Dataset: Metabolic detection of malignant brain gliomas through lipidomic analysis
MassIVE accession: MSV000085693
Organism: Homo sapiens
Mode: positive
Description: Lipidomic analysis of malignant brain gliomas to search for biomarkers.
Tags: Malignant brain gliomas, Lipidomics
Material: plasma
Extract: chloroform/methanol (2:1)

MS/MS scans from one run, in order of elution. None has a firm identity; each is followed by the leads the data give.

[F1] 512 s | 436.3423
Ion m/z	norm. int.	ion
57.0708	0.112	C4H9+
71.0863	0.166	C5H11+
149.0236	1.000	C8H5O3+
150.0268	0.065
167.0340	0.171	C8H7O4+
279.1601	0.043	C16H23O4+
Annotation: Likely formula C26H42O4 ([M+NH4]+, ion C26H46NO4+). Likely class: Benzene and substituted derivatives.
Ranked candidates for C26H42O4 [M+NH4]+: Dinonyl phthalate, CCCCCCCCCOC(=O)c1ccccc1C(=O)OCCCCCCCCC: 11% | Octyl decyl phthalate, CCCCCCCCCCOC(=O)c1ccccc1C(=O)OCCCCCCCC: 5% | 1-O-heptyl 2-O-undecyl benzene-1,2-dicarboxylate, CCCCCCCCCCCOC(=O)c1ccccc1C(=O)OCCCCCCC: 4% | bis(2-ethylheptyl) benzene-1,2-dicarboxylate, CCCCCC(CC)COC(=O)c1ccccc1C(=O)OCC(CC)CCCCC: 3% | not listed: 77%

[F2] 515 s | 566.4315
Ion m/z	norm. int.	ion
105.0702	0.040	C8H9+
221.7750	0.039
280.2641	0.467	C18H34NO+
434.6580	0.037
508.4748	0.179
566.4315	1.000	precursor
Annotation: Ion formula probably C35H56N3O3+.

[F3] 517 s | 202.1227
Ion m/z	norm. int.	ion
173.0842	0.016
174.0916	0.420	C11H12NO+
175.0953	0.030
202.1229	1.000	precursor
Annotation: Tentatively 6-ethoxy-2,4-dimethylquinoline, CCOc1ccc2nc(C)cc(C)c2c1 (C13H15NO, [M+H]+). Likely class: Quinolines and derivatives.
Ranked candidates for C13H15NO [M+H]+: 6-ethoxy-2,4-dimethylquinoline, CCOc1ccc2nc(C)cc(C)c2c1: 67% | not listed: 33%

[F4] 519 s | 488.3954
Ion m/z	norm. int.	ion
57.0708	0.465	C4H9+
67.0550	0.056	C5H7+
109.1019	0.097	C8H13+
127.1121	0.406	C8H15O+
327.2533	1.000	C19H35O4+
328.2570	0.123
Annotation: Ion formula probably C27H54NO6+.

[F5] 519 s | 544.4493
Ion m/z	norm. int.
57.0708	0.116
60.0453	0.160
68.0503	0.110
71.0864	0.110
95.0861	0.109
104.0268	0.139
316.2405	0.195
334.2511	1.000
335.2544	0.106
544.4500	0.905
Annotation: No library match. Tentative formulas, best first: C31H63NO4P+ (score 0.24, explains 84%). Small ions: 95.0861 C7H11+, 71.0864 C5H11+, 68.0503 C4H6N+, 60.0453 C2H6NO+, 57.0708 C4H9+.

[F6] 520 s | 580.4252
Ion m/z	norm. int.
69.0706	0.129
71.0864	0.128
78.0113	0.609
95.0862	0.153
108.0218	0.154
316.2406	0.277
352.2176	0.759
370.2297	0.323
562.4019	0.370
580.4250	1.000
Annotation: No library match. Formula: undetermined. Small ions: 95.0862 C7H11+, 71.0864 C5H11+, 69.0706 C5H9+.

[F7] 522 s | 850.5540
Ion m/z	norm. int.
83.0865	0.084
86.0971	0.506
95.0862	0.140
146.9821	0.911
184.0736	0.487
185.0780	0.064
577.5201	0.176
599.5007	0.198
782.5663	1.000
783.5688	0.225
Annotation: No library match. Formula: undetermined. Small ions: 95.0862 C7H11+, 86.0971 C5H12N+, 83.0865 C6H11+.

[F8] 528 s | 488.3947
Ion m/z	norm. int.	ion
57.0708	0.534	C4H9+
67.0551	0.060	C5H7+
109.1017	0.123	C8H13+
127.1120	0.463	C8H15O+
327.2532	1.000	C19H35O4+
328.2566	0.122
Annotation: Ion formula probably C27H54NO6+.

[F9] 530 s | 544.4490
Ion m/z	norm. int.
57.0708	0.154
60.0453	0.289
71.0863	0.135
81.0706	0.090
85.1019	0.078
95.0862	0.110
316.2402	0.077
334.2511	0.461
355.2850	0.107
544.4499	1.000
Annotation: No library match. Tentative formulas, best first: C31H63NO4P+ (score 0.80, explains 97%); C33H58N3O3+ (score 0.15, explains 93%). The first would be C31H62NO4P as [M+H]+. Assuming C31H63NO4P+: main product ions: 334.2511 C17H37NO3P+, 95.0862 C7H11+, 85.1019 C6H13+, 81.0706 C6H9+, 71.0863 C5H11+, 60.0453 C2H6NO+, 57.0708 C4H9+.

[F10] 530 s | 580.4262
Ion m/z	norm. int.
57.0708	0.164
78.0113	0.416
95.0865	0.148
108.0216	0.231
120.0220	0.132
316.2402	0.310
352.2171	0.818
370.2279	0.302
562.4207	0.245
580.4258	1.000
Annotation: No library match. Formula: undetermined. Small ions: 95.0865 C7H11+, 57.0708 C4H9+.

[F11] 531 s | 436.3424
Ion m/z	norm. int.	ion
57.0707	0.097	C4H9+
71.0864	0.196	C5H11+
91.9288	0.029
149.0236	1.000	C8H5O3+
150.0268	0.032
167.0342	0.174	C8H7O4+
279.1601	0.084	C16H23O4+
Annotation: Likely formula C26H42O4 ([M+NH4]+, ion C26H46NO4+). Likely class: Benzene and substituted derivatives.
Ranked candidates for C26H42O4 [M+NH4]+: Dinonyl phthalate, CCCCCCCCCOC(=O)c1ccccc1C(=O)OCCCCCCCCC: 11% | Octyl decyl phthalate, CCCCCCCCCCOC(=O)c1ccccc1C(=O)OCCCCCCCC: 5% | 1-O-heptyl 2-O-undecyl benzene-1,2-dicarboxylate, CCCCCCCCCCCOC(=O)c1ccccc1C(=O)OCCCCCCC: 4% | bis(2-ethylheptyl) benzene-1,2-dicarboxylate, CCCCCC(CC)COC(=O)c1ccccc1C(=O)OCC(CC)CCCCC: 3% | not listed: 77%

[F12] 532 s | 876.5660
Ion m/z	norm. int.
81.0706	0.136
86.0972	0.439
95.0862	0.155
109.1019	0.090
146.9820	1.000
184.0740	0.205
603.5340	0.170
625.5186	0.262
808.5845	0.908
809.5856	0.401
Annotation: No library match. Formula: undetermined. Small ions: 109.1019 C8H13+, 95.0862 C7H11+, 86.0972 C5H12N+, 81.0706 C6H9+.

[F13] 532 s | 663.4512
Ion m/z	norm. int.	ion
57.0708	0.248	C4H9+
59.0612	0.538
327.0790	0.512	C18H16O4P+
383.1418	0.439	C22H24O4P+
439.2037	0.511	C26H32O4P+
495.2666	1.000	C30H40O4P+
496.2711	0.170
551.3289	0.266	C34H48O4P+
607.3901	0.417
663.4580	0.436	precursor
Annotation: Likely Tris(2,4-di-tert-butylphenyl)phosphate, CC(C)(C)c1ccc(OP(=O)(Oc2ccc(C(C)(C)C)cc2C(C)(C)C)Oc2ccc(C(C)(C)C)cc2C(C)(C)C)c(C(C)(C)C)c1 or a close isomer (C42H63O4P, [M+H]+). Likely class: Organic phosphoric acids and derivatives.
Ranked candidates for C42H63O4P [M+H]+: Tris(2,4-di-tert-butylphenyl)phosphate, CC(C)(C)c1ccc(OP(=O)(Oc2ccc(C(C)(C)C)cc2C(C)(C)C)Oc2ccc(C(C)(C)C)cc2C(C)(C)C)c(C(C)(C)C)c1: 36% | tris(3,5-ditert-butylphenyl) phosphate, CC(C)(C)c1cc(OP(=O)(Oc2cc(C(C)(C)C)cc(C(C)(C)C)c2)Oc2cc(C(C)(C)C)cc(C(C)(C)C)c2)cc(C(C)(C)C)c1: 5% | tris[2-(2,4,4-trimethylpentan-2-yl)phenyl] phosphate, CC(C)(C)CC(C)(C)c1ccccc1OP(=O)(Oc1ccccc1C(C)(C)CC(C)(C)C)Oc1ccccc1C(C)(C)CC(C)(C)C: 5% | not listed: 54%

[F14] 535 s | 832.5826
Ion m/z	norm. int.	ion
71.0738	0.108
81.0707	0.096	C6H9+
86.0972	0.677	C5H12N+
91.0549	0.099	C7H7+
146.9820	0.938	C2H5NaO4P+
649.5108	0.373
650.5201	0.099
773.5082	0.236
774.5103	0.104
832.5822	1.000	precursor
Annotation: Likely formula C46H84NO8P ([M+Na]+, ion C46H84NNaO8P+). Likely class: Glycerophospholipids.

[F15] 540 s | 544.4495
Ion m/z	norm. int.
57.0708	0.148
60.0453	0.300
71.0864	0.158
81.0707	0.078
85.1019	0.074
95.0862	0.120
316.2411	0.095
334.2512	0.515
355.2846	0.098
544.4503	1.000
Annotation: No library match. Tentative formulas, best first: C31H63NO4P+ (score 0.78, explains 96%). The first would be C31H62NO4P as [M+H]+. Assuming C31H63NO4P+: peaks explained: 334.2512 C17H37NO3P+, 95.0862 C7H11+, 85.1019 C6H13+, 81.0707 C6H9+, 71.0864 C5H11+, 60.0453 C2H6NO+, 57.0708 C4H9+.

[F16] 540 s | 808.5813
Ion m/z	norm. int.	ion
67.0550	0.082	C5H7+
81.0706	0.106	C6H9+
86.0971	0.503	C5H12N+
95.0861	0.094	C7H11+
125.0002	0.104
146.9820	0.740	C2H5NaO4P+
184.0736	1.000
625.5164	0.157
749.5085	0.164
808.5831	0.599	precursor
Annotation: Ion formula probably C44H84NNaO8P+.

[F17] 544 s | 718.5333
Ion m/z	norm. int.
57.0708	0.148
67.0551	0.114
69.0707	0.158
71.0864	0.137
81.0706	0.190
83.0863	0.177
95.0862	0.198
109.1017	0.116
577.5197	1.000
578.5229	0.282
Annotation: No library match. Formula: undetermined. Small ions: 109.1017 C8H13+, 95.0862 C7H11+, 83.0863 C6H11+, 81.0706 C6H9+, 71.0864 C5H11+, 69.0707 C5H9+, 67.0551 C5H7+, 57.0708 C4H9+.

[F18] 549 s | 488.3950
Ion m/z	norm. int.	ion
57.0708	0.586	C4H9+
67.0551	0.067	C5H7+
109.1016	0.125	C8H13+
127.1121	0.417	C8H15O+
327.2535	1.000	C19H35O4+
328.2568	0.133
Annotation: Ion formula probably C27H54NO6+.

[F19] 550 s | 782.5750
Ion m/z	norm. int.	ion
86.0972	0.265	C5H12N+
95.0862	0.038
116.1440	0.153	C7H18N+
117.1472	0.065
118.1231	0.050	C6H16NO+
125.0005	0.091	C2H6O4P+
146.9819	0.244
184.0737	1.000	C5H15NO4P+
723.4954	0.050	C41H72O8P+
782.5714	0.266	precursor
Annotation: Ion formula probably C44H81NO8P+. Likely class: Glycerophospholipids.

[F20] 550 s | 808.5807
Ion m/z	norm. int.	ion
67.0551	0.122	C5H7+
81.0706	0.156	C6H9+
86.0971	0.611	C5H12N+
95.0861	0.181	C7H11+
146.9820	1.000	C2H5NaO4P+
184.0735	0.605
603.5375	0.095
625.5162	0.211
749.5102	0.220	C41H75NaO8P+
808.5832	0.867	precursor
Annotation: Ion formula probably C44H84NNaO8P+. Likely class: Glycerophospholipids.

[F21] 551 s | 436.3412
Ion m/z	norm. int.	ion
57.0708	0.086	C4H9+
71.0864	0.179	C5H11+
113.1330	0.032
149.0236	1.000	C8H5O3+
150.0271	0.057
167.0341	0.199	C8H7O4+
279.1589	0.043	C16H23O4+
Annotation: Likely formula C26H42O4 ([M+NH4]+, ion C26H46NO4+). Likely class: Benzene and substituted derivatives.
Ranked candidates for C26H42O4 [M+NH4]+: Dinonyl phthalate, CCCCCCCCCOC(=O)c1ccccc1C(=O)OCCCCCCCCC: 11% | Octyl decyl phthalate, CCCCCCCCCCOC(=O)c1ccccc1C(=O)OCCCCCCCC: 5% | 1-O-heptyl 2-O-undecyl benzene-1,2-dicarboxylate, CCCCCCCCCCCOC(=O)c1ccccc1C(=O)OCCCCCCC: 4% | bis(2-ethylheptyl) benzene-1,2-dicarboxylate, CCCCCC(CC)COC(=O)c1ccccc1C(=O)OCC(CC)CCCCC: 3% | not listed: 77%

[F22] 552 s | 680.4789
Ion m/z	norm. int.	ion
57.0708	0.171	C4H9+ (*C(C)(C)C)
327.0783	0.374	C18H16O4P+
383.1407	0.488	C22H24O4P+
439.2040	0.592	C26H32O4P+
495.2666	1.000	C30H40O4P+
496.2701	0.191
551.3296	0.411	C34H48O4P+
607.3915	0.369	C38H56O4P+
663.4536	0.933	C42H64O4P+
664.4583	0.229
Annotation: [M+NH4]+ of C42H63O4P, probably Tris(2,4-di-tert-butylphenyl)phosphate, CC(C)(C)c1ccc(OP(=O)(Oc2ccc(C(C)(C)C)cc2C(C)(C)C)Oc2ccc(C(C)(C)C)cc2C(C)(C)C)c(C(C)(C)C)c1.
Ranked candidates for C42H63O4P [M+NH4]+: Tris(2,4-di-tert-butylphenyl)phosphate, CC(C)(C)c1ccc(OP(=O)(Oc2ccc(C(C)(C)C)cc2C(C)(C)C)Oc2ccc(C(C)(C)C)cc2C(C)(C)C)c(C(C)(C)C)c1: 86% | not listed: 14%

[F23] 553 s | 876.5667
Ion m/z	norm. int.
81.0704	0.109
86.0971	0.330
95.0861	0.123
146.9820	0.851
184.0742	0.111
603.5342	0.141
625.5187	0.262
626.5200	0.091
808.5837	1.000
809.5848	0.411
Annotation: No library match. Formula: undetermined. Small ions: 95.0861 C7H11+, 86.0971 C5H12N+, 81.0704 C6H9+.

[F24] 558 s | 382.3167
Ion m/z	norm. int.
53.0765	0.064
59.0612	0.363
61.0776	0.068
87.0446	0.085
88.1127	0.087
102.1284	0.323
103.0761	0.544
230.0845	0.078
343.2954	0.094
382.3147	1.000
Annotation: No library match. Formula: undetermined. Small ions: 103.0761 C5H11O2+, 102.1284 C6H16N+, 88.1127 C5H14N+, 87.0446 C4H7O2+, 59.0612 C2H7N2+.

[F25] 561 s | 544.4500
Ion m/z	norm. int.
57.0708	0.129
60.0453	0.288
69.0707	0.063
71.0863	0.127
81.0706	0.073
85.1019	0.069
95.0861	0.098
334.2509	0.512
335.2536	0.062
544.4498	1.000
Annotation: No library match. Tentative formulas, best first: C31H63NO4P+ (score 0.23, explains 91%). Small ions: 95.0861 C7H11+, 85.1019 C6H13+, 81.0706 C6H9+, 71.0863 C5H11+, 69.0707 C5H9+, 60.0453 C2H6NO+, 57.0708 C4H9+.

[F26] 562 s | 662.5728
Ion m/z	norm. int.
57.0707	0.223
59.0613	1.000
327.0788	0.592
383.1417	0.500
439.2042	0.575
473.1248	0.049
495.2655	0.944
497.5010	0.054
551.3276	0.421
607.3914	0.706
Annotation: Ion formula probably C41H76NO5+. Some main peaks are unassigned, so the spectrum may be mixed.

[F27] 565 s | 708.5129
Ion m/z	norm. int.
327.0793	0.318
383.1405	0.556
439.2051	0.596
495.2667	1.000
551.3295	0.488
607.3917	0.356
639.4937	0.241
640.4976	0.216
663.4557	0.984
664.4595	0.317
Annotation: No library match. Formula: undetermined. Mass differences fit C2H7N to 663.4557.

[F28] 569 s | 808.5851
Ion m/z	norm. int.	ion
67.0550	0.065	C5H7+
81.0707	0.080	C6H9+
86.0972	0.337	C5H12N+
125.0002	0.115
146.9821	0.369	C2H5NaO4P+
184.0737	1.000
385.2731	0.202
625.5180	0.070
749.5060	0.068
808.5817	0.294	precursor
Annotation: Ion formula probably C44H84NNaO8P+.

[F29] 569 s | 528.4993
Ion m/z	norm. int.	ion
57.0708	0.806	C4H9+
59.0613	0.249
71.0864	1.000	C5H11+
85.1019	0.631	C6H13+
101.0603	0.409	C5H9O2+
111.0446	0.363	C6H7O2+
129.0550	0.472	C6H9O3+
147.0655	0.322	C6H11O4+
311.2585	0.407
511.4705	0.224
Annotation: Likely formula C32H62O4 ([M+NH4]+, ion C32H66NO4+). Likely class: Fatty Acyls.
Ranked candidates for C32H62O4 [M+NH4]+: bis(11-methyldodecyl) hexanedioate, CC(C)CCCCCCCCCCOC(=O)CCCCC(=O)OCCCCCCCCCCC(C)C: 16% | ditridecyl hexanedioate, CCCCCCCCCCCCCOC(=O)CCCCC(=O)OCCCCCCCCCCCCC: 12% | not listed: 72%

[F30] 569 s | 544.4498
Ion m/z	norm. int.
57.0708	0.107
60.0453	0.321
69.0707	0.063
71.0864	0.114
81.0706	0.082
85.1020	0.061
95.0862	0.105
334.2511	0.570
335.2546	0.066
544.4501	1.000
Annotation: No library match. Tentative formulas, best first: C31H63NO4P+ (score 0.78, explains 95%). The first would be C31H62NO4P as [M+H]+. Assuming C31H63NO4P+: fragment formulas: 334.2511 C17H37NO3P+, 95.0862 C7H11+, 85.1020 C6H13+, 81.0706 C6H9+, 71.0864 C5H11+, 69.0707 C5H9+, 60.0453 C2H6NO+, 57.0708 C4H9+.

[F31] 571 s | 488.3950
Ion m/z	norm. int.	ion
57.0708	0.576	C4H9+
67.0550	0.052	C5H7+
74.0972	0.045
109.1018	0.102	C8H13+
127.1120	0.466	C8H15O+
327.2533	1.000	C19H35O4+
328.2562	0.138
Annotation: Ion formula probably C27H54NO6+.

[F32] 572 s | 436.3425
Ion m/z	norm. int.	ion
57.0708	0.073	C4H9+
71.0864	0.184	C5H11+
88.1126	0.020
113.1329	0.032
149.0236	1.000	C8H5O3+
150.0267	0.060
167.0341	0.157	C8H7O4+
279.1596	0.053	C16H23O4+
Annotation: Likely formula C26H42O4 ([M+NH4]+, ion C26H46NO4+).
Ranked candidates for C26H42O4 [M+NH4]+: Dinonyl phthalate, CCCCCCCCCOC(=O)c1ccccc1C(=O)OCCCCCCCCC: 11% | Octyl decyl phthalate, CCCCCCCCCCOC(=O)c1ccccc1C(=O)OCCCCCCCC: 5% | 1-O-heptyl 2-O-undecyl benzene-1,2-dicarboxylate, CCCCCCCCCCCOC(=O)c1ccccc1C(=O)OCCCCCCC: 4% | bis(2-ethylheptyl) benzene-1,2-dicarboxylate, CCCCCC(CC)COC(=O)c1ccccc1C(=O)OCC(CC)CCCCC: 3% | not listed: 77%

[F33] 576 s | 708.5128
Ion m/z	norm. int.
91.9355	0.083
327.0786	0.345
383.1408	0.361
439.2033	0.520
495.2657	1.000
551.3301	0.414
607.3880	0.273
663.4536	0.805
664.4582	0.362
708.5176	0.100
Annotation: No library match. Formula: undetermined.

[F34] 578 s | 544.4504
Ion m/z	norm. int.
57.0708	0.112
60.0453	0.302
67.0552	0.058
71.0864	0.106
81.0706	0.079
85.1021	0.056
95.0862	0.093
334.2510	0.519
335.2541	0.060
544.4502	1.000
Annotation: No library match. Tentative formulas, best first: C31H63NO4P+ (score 0.75, explains 95%). The first would be C31H62NO4P as [M+H]+. Assuming C31H63NO4P+: fragments: 334.2510 C17H37NO3P+, 95.0862 C7H11+, 85.1021 C6H13+, 81.0706 C6H9+, 71.0864 C5H11+, 67.0552 C5H7+, 60.0453 C2H6NO+, 57.0708 C4H9+.
